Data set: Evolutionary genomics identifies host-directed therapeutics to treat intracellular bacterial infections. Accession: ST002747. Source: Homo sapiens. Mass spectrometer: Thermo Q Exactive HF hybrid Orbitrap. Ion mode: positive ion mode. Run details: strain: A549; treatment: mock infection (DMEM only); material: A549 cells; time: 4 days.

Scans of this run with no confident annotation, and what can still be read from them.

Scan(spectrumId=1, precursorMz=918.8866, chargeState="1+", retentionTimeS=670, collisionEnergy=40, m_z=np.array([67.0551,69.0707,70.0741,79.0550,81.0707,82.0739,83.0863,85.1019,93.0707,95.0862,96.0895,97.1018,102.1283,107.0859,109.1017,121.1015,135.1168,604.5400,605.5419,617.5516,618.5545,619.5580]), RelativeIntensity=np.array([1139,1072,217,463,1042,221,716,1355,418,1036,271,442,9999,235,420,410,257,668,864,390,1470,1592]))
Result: Small ions: 102.1283 C6H16N+, 85.1019 C6H13+, 81.0707 C6H9+, 69.0707 C5H9+, 67.0551 C5H7+. No formula scored well. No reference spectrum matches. The spectrum may be mixed.

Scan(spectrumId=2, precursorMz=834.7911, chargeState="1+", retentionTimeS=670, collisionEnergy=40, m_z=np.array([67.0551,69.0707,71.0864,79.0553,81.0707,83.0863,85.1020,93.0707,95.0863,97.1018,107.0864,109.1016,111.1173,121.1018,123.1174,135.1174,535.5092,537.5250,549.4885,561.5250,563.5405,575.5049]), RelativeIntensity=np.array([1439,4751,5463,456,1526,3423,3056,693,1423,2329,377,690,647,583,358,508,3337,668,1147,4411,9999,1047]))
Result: The ion is C53H104NO5+. Class: Glycerolipids.

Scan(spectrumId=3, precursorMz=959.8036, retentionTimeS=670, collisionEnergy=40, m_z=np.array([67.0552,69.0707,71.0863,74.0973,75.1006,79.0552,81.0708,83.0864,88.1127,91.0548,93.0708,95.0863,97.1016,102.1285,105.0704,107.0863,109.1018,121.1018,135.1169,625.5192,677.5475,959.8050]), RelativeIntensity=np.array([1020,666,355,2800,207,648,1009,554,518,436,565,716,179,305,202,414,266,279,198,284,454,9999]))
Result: Best ion formula, uncertain: C61H108NaO6+.

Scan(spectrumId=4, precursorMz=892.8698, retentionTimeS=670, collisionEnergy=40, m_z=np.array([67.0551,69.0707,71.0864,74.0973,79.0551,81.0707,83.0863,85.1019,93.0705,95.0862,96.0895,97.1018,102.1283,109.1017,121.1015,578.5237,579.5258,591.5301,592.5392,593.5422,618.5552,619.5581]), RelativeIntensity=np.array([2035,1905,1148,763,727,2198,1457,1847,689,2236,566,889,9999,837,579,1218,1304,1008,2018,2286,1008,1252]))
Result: Best ion formula, uncertain: C57H114NO5+. This spectrum alone may not be enough to confirm it. The spectrum may be mixed.

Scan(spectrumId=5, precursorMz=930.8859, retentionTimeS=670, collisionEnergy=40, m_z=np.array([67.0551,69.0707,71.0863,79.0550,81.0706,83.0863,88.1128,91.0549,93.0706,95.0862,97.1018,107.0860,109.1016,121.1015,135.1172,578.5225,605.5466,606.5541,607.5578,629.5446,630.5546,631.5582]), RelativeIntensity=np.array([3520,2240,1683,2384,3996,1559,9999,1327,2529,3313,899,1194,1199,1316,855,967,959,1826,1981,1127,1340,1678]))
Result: Small ions: 95.0862 C7H11+, 93.0706 C7H9+, 88.1128 C5H14N+, 81.0706 C6H9+, 67.0551 C5H7+. No formula scored well. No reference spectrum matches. The spectrum may be mixed.

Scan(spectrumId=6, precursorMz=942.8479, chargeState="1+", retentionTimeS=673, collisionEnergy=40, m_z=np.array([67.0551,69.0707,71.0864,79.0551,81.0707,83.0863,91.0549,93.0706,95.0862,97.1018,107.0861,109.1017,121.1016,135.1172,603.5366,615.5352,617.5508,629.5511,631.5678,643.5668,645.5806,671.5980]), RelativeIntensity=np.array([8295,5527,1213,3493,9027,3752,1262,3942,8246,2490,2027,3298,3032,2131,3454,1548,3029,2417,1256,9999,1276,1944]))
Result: Peaks explained: 95.0862 C7H11+, 93.0706 C7H9+, 83.0863 C6H11+, 81.0707 C6H9+, 69.0707 C5H9+, 67.0551 C5H7+. Best ion formula, uncertain: C60H112NO6+.

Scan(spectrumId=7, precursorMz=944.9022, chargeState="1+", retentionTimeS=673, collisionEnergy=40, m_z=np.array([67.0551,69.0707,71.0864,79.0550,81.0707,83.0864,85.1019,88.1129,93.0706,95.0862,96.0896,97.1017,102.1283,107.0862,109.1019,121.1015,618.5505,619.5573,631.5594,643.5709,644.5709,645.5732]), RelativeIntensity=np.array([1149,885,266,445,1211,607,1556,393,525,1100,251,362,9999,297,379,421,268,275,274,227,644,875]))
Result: Small ions: 102.1283 C6H16N+, 95.0862 C7H11+, 85.1019 C6H13+, 81.0707 C6H9+, 67.0551 C5H7+. No formula scored well. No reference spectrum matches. The spectrum may be mixed.

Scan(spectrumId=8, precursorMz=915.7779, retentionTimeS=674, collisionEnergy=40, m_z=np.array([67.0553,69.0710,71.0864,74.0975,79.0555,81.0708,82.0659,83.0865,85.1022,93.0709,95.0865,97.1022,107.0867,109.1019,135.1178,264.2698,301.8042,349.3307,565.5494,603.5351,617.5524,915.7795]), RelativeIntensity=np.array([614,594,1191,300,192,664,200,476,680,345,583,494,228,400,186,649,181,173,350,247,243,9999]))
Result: Best ion formula, uncertain: C59H104NaO5+. This ion alone may not settle the call.

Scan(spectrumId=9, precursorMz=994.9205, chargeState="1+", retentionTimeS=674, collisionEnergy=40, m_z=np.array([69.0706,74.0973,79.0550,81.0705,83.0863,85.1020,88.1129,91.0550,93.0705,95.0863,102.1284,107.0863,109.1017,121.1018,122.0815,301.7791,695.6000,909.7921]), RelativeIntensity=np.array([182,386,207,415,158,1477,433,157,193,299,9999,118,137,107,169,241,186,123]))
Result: Small ions: 102.1284 C6H16N+, 85.1020 C6H13+. No formula scored well. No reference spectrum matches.

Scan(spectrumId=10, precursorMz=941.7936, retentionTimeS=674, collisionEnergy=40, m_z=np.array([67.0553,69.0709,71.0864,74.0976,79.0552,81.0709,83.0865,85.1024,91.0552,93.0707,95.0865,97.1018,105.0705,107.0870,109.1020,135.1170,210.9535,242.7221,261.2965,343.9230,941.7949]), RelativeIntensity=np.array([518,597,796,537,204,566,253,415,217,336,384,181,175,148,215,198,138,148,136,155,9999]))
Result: Best ion formula, uncertain: C61H106NaO5+.

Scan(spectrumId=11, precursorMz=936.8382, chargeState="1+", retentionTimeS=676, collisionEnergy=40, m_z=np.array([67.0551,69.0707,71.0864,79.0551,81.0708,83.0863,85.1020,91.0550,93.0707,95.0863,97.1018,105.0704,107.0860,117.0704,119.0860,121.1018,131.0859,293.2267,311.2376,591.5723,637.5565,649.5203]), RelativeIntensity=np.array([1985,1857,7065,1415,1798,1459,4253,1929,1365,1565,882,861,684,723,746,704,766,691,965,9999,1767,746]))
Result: Peaks explained: 91.0550 C7H7+, 85.1020 C6H13+, 71.0864 C5H11+, 67.0551 C5H7+. Best ion formula, uncertain: C61H110NO5+.

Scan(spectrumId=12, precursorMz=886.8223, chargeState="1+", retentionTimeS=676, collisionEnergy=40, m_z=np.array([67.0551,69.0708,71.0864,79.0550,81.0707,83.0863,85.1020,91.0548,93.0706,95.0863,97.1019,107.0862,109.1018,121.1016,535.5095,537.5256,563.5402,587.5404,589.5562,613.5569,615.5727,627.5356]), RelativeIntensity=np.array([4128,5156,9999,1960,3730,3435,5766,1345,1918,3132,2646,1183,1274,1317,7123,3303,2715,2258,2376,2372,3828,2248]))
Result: Best ion formula, uncertain: C57H108NO5+.

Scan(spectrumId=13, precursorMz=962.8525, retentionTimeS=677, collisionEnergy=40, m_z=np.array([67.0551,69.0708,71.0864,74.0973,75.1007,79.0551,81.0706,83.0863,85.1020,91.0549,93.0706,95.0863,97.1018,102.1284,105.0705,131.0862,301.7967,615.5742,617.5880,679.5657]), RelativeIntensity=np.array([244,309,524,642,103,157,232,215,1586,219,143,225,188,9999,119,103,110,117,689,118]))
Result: Best ion formula, uncertain: C63H112NO5+. The spectrum may be mixed.

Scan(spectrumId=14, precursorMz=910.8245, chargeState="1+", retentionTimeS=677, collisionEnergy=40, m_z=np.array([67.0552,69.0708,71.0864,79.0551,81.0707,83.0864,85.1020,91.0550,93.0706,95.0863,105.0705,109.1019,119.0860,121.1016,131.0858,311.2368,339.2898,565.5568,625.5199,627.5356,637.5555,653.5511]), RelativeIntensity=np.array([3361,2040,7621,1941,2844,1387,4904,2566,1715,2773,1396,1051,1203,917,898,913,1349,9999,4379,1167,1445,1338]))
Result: Best ion formula, uncertain: C59H108NO5+.

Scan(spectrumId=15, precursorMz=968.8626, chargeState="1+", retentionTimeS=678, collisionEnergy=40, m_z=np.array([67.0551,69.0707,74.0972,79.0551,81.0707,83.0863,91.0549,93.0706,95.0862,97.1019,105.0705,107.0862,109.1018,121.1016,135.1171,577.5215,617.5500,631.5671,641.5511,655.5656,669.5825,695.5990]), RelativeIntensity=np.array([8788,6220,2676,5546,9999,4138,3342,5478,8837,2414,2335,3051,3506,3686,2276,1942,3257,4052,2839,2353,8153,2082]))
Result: Best ion formula, uncertain: C60H115NNaO6+. This ion alone may not settle the call.
